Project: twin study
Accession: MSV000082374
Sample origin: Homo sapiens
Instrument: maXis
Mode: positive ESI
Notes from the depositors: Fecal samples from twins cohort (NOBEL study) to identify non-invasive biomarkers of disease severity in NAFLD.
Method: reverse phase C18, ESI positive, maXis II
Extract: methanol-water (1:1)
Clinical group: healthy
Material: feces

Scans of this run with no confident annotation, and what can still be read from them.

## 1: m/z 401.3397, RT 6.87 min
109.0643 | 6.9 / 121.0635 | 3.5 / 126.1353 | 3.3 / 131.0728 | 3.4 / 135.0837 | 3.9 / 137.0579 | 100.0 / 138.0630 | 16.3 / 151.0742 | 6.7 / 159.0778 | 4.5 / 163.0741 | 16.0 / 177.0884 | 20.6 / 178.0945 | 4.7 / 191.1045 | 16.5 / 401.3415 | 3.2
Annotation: C27H45O2+; most likely C27H44O2 as [M+H]+. No structure assigned. A better scan would help confirm this.
Peaks: 109.0643 C7H9O+; 137.0579 C8H9O2+; 151.0742 C9H11O2+; 163.0741 C10H11O2+; 191.1045 C12H15O2+; 401.3415 C27H45O2+ (precursor)
Ranked candidates for C27H44O2 [M+H]+: CC(=CCCC(C)CCCC1(C)CCc2cc(O)cc(C)c2O1)CCCC(C)C, p=0.16; 2,8-dimethyl-2-(4,8,12-trimethyltridecyl)chromen-6-ol, Cc1cc(O)cc2c1OC(C)(CCCC(C)CCCC(C)CCCC(C)C)C=C2, p=0.16; CC(=CCCC1(C)CCc2cc(O)cc(C)c2O1)CCCC(C)CCCC(C)C, p=0.08; CC(C)=CCCC(C)CCCC(C)CCCC1(C)CCc2cc(O)cc(C)c2O1, p=0.05; 2,8-dimethyl-2-(2,8,12-trimethyltridecyl)chromen-6-ol, Cc1cc(O)cc2c1OC(C)(CC(C)CCCCCC(C)CCCC(C)C)C=C2, p=0.04; none of these, p=0.51

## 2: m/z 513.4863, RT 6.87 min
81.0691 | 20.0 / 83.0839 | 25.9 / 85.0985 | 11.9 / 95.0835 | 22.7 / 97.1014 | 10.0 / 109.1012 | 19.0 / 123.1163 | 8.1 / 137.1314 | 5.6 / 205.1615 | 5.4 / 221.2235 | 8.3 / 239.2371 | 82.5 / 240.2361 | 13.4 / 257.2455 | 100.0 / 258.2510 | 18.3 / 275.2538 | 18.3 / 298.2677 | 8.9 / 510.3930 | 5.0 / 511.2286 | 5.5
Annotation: Tentative composition C32H65O4+. A better scan would help confirm this.
Peaks: 81.0691 C6H9+; 97.1014 C7H13+; 109.1012 C8H13+; 123.1163 C9H15+; 137.1314 C10H17+; 239.2371 C16H31O+; 257.2455 C16H33O2+

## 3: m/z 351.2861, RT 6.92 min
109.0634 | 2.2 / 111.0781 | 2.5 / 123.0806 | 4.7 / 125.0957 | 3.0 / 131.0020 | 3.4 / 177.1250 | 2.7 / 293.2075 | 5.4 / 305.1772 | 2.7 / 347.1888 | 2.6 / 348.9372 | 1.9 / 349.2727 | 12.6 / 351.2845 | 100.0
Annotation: Tentative composition C20H40NaO3+.

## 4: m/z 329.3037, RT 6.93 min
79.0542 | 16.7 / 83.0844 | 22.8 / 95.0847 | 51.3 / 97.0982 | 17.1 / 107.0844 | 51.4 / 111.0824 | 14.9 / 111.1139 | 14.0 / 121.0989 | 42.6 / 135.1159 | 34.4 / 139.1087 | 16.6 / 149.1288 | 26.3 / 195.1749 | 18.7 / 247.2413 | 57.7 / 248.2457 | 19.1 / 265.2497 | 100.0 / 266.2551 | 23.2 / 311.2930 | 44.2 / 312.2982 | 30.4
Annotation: The ion is C20H41O3+. A better scan would help confirm this.
Peaks: 79.0542 C6H7+; 83.0844 C6H11+; 95.0847 C7H11+; 107.0844 C8H11+; 135.1159 C10H15+; 247.2413 C18H31+; 265.2497 C18H33O+; 311.2930 C20H39O2+

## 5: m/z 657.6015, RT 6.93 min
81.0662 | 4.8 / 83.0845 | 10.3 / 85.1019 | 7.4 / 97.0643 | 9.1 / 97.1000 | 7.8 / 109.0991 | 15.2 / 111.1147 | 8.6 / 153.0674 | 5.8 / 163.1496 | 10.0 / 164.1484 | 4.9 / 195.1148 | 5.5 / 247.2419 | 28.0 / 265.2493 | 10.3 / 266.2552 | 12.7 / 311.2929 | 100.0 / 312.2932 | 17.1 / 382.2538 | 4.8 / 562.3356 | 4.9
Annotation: Tentative composition C40H81O6+.
Peaks: 83.0845 C6H11+; 97.0643 C6H9O+; 97.1000 C7H13+; 247.2419 C18H31+; 311.2929 C20H39O2+

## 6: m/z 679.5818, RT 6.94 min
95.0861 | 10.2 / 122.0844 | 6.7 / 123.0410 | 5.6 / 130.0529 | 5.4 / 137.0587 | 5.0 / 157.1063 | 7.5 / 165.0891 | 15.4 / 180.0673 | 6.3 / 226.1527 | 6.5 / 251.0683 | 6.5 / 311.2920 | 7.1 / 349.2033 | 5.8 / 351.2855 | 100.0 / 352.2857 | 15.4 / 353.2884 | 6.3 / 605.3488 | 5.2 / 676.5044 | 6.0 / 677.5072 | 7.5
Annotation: The ion is C40H80NaO6+. A better scan would help confirm this.
Peaks: 123.0410 C5H8NaO2+; 137.0587 C8H9O2+; 165.0891 C10H13O2+; 311.2920 C20H39O2+

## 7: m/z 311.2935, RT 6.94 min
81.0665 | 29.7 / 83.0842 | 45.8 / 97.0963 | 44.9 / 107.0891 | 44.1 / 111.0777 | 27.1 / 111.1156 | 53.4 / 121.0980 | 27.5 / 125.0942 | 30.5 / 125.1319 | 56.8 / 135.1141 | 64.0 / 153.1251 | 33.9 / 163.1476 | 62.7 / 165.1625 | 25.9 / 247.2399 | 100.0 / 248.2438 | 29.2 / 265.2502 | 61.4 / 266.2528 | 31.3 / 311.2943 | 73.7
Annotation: The ion is C20H39O2+. A better scan would help confirm this. Some main peaks are unassigned, so the spectrum may be mixed.

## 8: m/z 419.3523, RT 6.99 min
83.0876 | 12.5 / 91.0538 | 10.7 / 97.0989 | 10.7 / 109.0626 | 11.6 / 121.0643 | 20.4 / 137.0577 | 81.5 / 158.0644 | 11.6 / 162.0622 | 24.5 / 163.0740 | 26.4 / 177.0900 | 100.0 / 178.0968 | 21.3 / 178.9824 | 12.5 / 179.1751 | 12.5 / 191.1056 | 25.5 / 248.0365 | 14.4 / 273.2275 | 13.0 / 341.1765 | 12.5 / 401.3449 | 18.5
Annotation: C27H47O3+; most likely C27H46O3 as [M+H]+. No structure assigned.

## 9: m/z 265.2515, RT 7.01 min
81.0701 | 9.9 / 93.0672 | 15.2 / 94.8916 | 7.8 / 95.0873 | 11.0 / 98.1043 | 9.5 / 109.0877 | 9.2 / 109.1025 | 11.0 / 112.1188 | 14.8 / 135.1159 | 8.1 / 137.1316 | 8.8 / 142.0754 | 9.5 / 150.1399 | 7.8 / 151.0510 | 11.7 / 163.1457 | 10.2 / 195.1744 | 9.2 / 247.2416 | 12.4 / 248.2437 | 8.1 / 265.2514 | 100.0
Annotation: The ion is C18H33O+. A better scan would help confirm this.

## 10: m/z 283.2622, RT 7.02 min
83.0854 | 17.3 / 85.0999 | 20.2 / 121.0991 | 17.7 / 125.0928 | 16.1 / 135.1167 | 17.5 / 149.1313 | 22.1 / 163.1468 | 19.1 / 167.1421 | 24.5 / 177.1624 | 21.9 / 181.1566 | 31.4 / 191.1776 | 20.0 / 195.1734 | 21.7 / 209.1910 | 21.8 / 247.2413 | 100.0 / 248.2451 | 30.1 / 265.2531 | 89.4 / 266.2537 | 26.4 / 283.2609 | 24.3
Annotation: C18H35O2+; most likely C18H34O2 as [M+H]+. No structure assigned. A better scan would help confirm this.
Peaks: 83.0854 C6H11+; 85.0999 C6H13+; 135.1167 C10H15+; 149.1313 C11H17+; 167.1421 C11H19O+; 181.1566 C12H21O+; 195.1734 C13H23O+; 247.2413 C18H31+; 283.2609 C18H35O2+ (precursor)

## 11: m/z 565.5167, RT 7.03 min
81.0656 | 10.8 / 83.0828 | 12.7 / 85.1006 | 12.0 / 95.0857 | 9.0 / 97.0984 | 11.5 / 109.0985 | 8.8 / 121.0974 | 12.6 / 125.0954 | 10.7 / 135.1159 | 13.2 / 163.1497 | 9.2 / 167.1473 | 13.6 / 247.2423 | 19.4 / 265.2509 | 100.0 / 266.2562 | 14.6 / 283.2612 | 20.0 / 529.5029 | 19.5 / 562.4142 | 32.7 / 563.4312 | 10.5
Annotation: The ion is C36H69O4+. Likely class: Fatty Acyls. A better scan would help confirm this.
Peaks: 85.1006 C6H13+; 95.0857 C7H11+; 125.0954 C8H13O+; 135.1159 C10H15+; 247.2423 C18H31+; 265.2509 C18H33O+; 283.2612 C18H35O2+

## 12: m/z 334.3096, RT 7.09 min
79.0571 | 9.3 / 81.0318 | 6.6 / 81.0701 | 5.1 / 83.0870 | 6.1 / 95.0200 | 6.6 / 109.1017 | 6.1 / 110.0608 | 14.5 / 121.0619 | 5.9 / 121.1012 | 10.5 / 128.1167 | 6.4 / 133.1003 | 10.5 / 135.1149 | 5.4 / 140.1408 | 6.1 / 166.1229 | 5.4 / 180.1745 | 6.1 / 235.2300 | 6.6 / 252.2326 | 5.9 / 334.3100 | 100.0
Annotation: Tentative composition C22H40NO+. A better scan would help confirm this.

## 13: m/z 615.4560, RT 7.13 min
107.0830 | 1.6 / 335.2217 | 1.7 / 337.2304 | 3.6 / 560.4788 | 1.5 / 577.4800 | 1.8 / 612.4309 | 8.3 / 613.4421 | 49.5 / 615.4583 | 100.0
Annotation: C36H64NaO6+; most likely C36H64O6 as [M+Na]+. No structure assigned.

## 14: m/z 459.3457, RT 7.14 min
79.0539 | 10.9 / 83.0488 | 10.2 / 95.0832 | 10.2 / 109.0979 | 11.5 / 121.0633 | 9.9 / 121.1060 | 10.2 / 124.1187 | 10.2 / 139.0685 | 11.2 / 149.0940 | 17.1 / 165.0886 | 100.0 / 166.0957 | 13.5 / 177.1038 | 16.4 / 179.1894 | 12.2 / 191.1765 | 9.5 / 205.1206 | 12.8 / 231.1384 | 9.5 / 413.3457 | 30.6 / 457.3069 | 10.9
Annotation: The ion is C29H47O4+. A better scan would help confirm this. Some main peaks are unassigned, so the spectrum may be mixed.

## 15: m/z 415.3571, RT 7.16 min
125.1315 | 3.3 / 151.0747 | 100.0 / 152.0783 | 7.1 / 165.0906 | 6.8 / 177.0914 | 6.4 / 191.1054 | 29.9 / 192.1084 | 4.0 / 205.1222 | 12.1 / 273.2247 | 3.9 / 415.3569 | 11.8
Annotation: Tentative composition C28H47O2+. Likely class: Prenol lipids.
Peaks: 151.0747 C9H11O2+; 165.0906 C10H13O2+; 191.1054 C12H15O2+; 205.1222 C13H17O2+; 415.3569 C28H47O2+ (precursor)
Ranked candidates for C28H46O2 [M+H]+: CC(C)=CCCC(C)CCCC(C)CCCC1(C)CCc2cc(O)c(C)c(C)c2O1, p=0.28; CC(C)=CCCC(C)CCCC(C)CCCC1(C)CCc2c(C)c(O)cc(C)c2O1, p=0.13; none of these, p=0.59

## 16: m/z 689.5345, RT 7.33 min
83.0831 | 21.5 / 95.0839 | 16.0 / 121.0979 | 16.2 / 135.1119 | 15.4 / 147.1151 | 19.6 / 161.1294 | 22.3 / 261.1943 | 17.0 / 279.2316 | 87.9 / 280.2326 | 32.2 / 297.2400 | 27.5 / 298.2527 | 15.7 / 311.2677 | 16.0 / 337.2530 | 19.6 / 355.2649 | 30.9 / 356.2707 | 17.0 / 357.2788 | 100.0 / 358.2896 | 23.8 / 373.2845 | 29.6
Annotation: Fragments with one fitting formula: 135.1119 C5H15N2O2+.

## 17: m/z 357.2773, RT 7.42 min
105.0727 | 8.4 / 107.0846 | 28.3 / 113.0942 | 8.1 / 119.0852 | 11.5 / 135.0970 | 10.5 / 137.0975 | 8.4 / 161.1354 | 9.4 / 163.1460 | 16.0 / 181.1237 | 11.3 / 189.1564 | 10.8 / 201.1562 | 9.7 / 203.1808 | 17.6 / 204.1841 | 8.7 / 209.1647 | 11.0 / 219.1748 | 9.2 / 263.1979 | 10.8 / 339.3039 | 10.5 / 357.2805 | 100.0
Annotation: Fragments with one fitting formula: 119.0852 C9H11+, 107.0846 C8H11+.

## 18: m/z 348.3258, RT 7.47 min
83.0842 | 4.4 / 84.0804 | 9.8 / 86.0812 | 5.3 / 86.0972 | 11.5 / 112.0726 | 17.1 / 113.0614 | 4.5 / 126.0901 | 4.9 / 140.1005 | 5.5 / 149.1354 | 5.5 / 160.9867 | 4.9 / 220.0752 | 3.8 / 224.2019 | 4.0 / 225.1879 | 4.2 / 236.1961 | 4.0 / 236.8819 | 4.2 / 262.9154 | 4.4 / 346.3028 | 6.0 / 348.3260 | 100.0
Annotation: Tentative composition C23H42NO+.

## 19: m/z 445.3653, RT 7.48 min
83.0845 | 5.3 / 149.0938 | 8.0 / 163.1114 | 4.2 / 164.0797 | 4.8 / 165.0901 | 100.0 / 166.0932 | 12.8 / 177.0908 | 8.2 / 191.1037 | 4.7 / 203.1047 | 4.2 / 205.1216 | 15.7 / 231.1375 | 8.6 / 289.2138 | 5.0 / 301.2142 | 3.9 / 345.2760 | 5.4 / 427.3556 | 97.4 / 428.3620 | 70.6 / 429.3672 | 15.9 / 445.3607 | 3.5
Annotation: C29H49O3+; most likely C29H48O3 as [M+H]+. No structure assigned. Likely class: Prenol lipids.
Peaks: 83.0845 C6H11+; 163.1114 C11H15O+; 165.0901 C10H13O2+; 177.0908 C11H13O2+; 203.1047 C13H15O2+; 205.1216 C13H17O2+; 231.1375 C15H19O2+; 289.2138 C19H29O2+; 345.2760 C23H37O2+; 427.3556 C29H47O2+; 428.3620 C29H48O2+•; 445.3607 C29H49O3+ (precursor)
Ranked candidates for C29H48O3 [M+H]+: Cc1c(C)c2c(c(C)c1O)CC(=O)C(C)(CCCC(C)CCCC(C)CCCC(C)C)O2, p=0.04; Cc1c(C)c2c(c(C)c1O)CCC(C)(CCCC(C)CCCC(C)CCCC(C)C=O)O2 (in silico), p=0.03; Cc1c(C)c2c(c(C)c1O)CCC(C)(CCCC(C)CCCC(C)CCCC1(C)CO1)O2 (in silico), p=0.03; none of these, p=0.90

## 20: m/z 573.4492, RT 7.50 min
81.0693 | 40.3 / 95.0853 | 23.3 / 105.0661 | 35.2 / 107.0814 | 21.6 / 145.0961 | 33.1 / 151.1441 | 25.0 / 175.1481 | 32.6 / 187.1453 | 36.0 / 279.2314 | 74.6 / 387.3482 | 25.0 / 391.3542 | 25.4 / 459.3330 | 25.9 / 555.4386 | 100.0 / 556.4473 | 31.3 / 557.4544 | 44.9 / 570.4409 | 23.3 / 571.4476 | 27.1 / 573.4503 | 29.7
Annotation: Tentative composition C36H61O5+.

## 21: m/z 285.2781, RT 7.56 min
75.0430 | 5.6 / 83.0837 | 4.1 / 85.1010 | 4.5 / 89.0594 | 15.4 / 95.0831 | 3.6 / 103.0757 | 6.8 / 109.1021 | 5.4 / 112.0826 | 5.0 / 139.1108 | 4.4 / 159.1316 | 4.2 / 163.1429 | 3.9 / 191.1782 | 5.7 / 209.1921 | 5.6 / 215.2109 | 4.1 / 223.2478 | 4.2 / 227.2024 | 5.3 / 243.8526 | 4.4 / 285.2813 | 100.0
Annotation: Ranked ion formulas (unconfirmed): C18H37O2+ (score 0.28, explains 34%). Fragments with one fitting formula: 103.0757 C5H11O2+, 89.0594 C4H9O2+, 85.1010 C6H13+, 75.0430 C3H7O2+.

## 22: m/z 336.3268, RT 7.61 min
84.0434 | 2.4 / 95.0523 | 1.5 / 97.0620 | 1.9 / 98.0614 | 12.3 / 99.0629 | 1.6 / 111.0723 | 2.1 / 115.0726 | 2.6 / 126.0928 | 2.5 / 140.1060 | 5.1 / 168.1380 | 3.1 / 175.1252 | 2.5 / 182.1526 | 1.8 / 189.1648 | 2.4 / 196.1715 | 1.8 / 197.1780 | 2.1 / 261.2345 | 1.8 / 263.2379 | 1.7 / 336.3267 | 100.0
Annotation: The ion is C22H42NO+. A better scan would help confirm this.

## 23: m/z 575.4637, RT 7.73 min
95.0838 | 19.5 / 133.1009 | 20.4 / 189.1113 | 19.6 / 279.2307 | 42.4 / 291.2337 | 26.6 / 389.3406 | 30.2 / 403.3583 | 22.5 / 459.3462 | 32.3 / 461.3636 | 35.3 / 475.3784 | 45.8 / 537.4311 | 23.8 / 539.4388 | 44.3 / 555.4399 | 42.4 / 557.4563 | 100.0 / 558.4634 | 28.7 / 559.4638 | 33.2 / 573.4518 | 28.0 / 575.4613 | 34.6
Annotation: Tentative composition C36H63O5+. A better scan would help confirm this.

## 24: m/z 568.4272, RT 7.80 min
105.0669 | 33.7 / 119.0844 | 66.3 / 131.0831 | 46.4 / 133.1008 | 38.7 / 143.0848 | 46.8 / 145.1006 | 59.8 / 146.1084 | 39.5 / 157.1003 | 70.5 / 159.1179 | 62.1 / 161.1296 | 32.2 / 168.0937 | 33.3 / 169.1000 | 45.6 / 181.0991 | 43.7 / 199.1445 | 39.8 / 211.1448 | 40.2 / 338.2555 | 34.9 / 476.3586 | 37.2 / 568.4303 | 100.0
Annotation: Fragments with one fitting formula: 169.1000 C13H13+, 157.1003 C12H13+, 145.1006 C11H13+, 143.0848 C11H11+, 133.1008 C10H13+, 119.0844 C9H11+.

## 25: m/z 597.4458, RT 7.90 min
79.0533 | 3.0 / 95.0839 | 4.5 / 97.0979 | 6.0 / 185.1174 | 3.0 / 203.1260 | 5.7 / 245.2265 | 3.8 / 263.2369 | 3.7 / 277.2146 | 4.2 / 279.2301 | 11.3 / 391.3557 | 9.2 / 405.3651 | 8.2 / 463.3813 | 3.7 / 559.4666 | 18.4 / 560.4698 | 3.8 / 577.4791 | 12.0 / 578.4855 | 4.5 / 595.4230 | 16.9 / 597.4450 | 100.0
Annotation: Tentative composition C36H62NaO5+. This ion alone may not settle the call.
